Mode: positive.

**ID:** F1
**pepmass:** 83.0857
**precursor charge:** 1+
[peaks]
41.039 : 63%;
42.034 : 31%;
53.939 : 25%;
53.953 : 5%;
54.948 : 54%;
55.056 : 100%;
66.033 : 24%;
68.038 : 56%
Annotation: Composition C6H11+; not identified further. This scan alone may not settle the call. Some main peaks are unassigned, so the spectrum may be mixed.

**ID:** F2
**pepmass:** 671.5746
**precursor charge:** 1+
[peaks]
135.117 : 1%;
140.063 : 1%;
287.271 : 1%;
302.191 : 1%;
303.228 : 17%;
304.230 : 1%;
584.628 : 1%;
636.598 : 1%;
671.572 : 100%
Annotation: A weak lead: CE 18:2, C45H76O2, [M+Na]+.
Fragment ions: m/z 671.572 C45H76NaO2+ precursor | m/z 303.228 C18H32NaO2+ | m/z 135.117 C10H15+

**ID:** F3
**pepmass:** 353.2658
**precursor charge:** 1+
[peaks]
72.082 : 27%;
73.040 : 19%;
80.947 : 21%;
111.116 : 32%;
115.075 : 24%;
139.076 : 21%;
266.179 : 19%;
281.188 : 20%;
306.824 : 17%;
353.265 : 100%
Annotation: Fragments with one fitting formula: 111.116 C8H15+, 73.040 C2H5N2O+.

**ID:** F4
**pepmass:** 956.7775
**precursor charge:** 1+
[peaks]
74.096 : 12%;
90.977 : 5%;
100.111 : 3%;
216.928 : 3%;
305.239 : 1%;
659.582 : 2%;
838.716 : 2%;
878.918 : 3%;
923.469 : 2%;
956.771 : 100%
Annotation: Fragments with one fitting formula: 100.111 C6H14N+, 74.096 C4H12N+.

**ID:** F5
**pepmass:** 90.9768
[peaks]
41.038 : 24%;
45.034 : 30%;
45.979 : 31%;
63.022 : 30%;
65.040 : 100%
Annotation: Unknown.

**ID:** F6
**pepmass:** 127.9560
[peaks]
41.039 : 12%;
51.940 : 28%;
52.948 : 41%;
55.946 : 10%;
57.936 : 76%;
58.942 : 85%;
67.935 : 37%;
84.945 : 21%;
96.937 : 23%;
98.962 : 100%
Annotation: Reads as inorganic or metal-containing ion.

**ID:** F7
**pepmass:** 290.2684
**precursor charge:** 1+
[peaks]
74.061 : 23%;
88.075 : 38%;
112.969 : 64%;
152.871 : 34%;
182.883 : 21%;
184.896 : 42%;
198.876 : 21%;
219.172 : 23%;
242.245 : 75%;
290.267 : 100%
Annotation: Ion formula probably C16H36NO3+. Some main peaks are unassigned, so the spectrum may be mixed.

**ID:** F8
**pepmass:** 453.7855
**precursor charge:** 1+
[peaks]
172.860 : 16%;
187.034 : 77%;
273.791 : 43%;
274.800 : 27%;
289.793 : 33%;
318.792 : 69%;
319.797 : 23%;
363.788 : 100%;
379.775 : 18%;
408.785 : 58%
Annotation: Reads as inorganic or metal-containing ion.

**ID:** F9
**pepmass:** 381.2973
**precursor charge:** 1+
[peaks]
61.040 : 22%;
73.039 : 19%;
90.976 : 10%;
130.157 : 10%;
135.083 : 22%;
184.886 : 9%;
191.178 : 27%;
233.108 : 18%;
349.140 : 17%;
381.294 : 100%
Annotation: Fragments with one fitting formula: 73.039 C2H5N2O+.

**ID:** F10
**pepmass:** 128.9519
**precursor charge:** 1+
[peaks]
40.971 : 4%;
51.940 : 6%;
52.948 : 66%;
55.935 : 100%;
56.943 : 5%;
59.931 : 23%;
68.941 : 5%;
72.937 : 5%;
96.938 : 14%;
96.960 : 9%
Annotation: Reads as inorganic or metal-containing ion.

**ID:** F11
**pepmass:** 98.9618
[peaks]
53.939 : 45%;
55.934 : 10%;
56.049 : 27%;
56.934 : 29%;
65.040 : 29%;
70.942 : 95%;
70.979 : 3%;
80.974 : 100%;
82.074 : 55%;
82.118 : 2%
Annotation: Reads as inorganic or metal-containing ion.

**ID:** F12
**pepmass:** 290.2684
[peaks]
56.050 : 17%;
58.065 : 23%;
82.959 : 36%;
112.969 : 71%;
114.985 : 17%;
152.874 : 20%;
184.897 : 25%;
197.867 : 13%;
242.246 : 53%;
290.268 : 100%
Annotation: Ion formula probably C16H36NO3+.

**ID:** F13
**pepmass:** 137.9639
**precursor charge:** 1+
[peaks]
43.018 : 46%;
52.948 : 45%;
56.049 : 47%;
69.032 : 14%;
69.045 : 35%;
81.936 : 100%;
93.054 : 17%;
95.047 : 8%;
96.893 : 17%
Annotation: Not annotated.

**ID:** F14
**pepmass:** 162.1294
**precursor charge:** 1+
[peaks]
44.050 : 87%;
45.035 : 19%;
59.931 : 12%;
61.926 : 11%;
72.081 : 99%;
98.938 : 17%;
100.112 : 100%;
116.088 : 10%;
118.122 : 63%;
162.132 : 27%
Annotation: Fragments with one fitting formula: 100.112 C6H14N+, 44.050 C2H6N+.

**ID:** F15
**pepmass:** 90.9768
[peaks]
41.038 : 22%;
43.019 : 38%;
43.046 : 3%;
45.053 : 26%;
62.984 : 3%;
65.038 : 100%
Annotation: No confident match or formula.

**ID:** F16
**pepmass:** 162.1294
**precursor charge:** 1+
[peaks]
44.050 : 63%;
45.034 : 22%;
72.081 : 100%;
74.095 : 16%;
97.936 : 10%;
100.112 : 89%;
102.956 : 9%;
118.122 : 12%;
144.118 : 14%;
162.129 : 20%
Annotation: Precursor loses H2O to 144.118. Fragments with one fitting formula: 100.112 C6H14N+, 74.095 C4H12N+, 72.081 C4H10N+, 44.050 C2H6N+.

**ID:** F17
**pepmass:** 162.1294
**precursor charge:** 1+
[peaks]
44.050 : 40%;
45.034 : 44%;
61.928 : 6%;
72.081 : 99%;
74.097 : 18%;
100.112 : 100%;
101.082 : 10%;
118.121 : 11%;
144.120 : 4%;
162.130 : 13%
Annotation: Fragments with one fitting formula: 100.112 C6H14N+, 44.050 C2H6N+.

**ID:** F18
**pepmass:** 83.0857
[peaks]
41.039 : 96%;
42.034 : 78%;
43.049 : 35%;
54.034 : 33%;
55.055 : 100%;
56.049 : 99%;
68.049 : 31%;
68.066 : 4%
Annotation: Ion formula probably C6H11+. The call may need more than this one scan.

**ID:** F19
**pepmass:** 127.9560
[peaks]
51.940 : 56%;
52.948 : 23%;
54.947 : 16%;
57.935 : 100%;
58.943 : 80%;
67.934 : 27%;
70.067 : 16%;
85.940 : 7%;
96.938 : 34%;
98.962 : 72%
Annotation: Reads as inorganic or metal-containing ion.

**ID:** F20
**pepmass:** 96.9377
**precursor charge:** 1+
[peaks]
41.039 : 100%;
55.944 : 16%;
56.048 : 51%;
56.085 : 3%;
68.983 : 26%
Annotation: No annotation.

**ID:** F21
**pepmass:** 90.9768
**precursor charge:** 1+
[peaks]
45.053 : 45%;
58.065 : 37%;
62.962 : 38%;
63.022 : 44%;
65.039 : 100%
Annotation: Not annotated.

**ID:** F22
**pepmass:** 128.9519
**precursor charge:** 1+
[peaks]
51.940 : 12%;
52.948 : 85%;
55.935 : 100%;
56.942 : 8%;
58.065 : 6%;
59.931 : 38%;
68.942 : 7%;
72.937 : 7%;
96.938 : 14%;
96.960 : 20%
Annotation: Reads as inorganic or metal-containing ion.

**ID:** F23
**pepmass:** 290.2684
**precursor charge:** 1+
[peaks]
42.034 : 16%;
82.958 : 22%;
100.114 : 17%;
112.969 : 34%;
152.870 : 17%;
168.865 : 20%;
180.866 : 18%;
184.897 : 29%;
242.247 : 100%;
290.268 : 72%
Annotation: Ion formula probably C16H36NO3+. Some main peaks are unassigned, so the spectrum may be mixed.

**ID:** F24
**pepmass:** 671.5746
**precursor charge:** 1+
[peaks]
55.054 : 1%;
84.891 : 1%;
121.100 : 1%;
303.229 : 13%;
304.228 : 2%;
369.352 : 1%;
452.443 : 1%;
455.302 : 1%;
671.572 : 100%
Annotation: A weak lead: CE 18:2, C45H76O2, [M+Na]+.
Fragment ions: m/z 671.572 C45H76NaO2+ precursor | m/z 369.352 C27H45+ | m/z 55.054 C4H7+

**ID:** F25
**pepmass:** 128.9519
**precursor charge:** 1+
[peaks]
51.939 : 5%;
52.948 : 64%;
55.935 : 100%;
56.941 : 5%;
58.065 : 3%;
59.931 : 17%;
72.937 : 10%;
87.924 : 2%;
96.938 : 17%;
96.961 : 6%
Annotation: Reads as inorganic or metal-containing ion.

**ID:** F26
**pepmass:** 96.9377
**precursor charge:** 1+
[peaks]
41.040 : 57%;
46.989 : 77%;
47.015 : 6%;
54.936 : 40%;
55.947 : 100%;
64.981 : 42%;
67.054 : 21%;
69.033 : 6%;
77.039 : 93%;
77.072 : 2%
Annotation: No annotation.

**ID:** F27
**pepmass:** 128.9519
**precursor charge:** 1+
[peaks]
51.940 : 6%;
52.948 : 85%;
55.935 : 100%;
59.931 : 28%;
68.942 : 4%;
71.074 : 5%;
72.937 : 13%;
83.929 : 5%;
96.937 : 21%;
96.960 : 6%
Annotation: Reads as inorganic or metal-containing ion.

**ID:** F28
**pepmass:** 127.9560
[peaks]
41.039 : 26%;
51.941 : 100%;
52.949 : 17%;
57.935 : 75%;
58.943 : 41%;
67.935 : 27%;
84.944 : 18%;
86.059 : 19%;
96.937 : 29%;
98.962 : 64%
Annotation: Reads as inorganic or metal-containing ion.

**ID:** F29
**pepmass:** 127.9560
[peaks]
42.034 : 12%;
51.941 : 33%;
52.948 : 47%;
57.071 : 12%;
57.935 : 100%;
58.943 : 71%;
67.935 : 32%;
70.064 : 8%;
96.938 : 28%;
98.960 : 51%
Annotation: Reads as inorganic or metal-containing ion.

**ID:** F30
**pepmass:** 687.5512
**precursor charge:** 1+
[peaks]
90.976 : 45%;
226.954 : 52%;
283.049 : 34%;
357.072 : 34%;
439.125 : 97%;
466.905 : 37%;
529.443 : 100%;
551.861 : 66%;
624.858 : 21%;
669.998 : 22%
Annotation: Ion formula probably C45H76KO2+. Another ion of the same compound would help confirm this.

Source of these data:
Source: Homo sapiens
Acquired on: 6545 Q-TOF LC/MS
Project: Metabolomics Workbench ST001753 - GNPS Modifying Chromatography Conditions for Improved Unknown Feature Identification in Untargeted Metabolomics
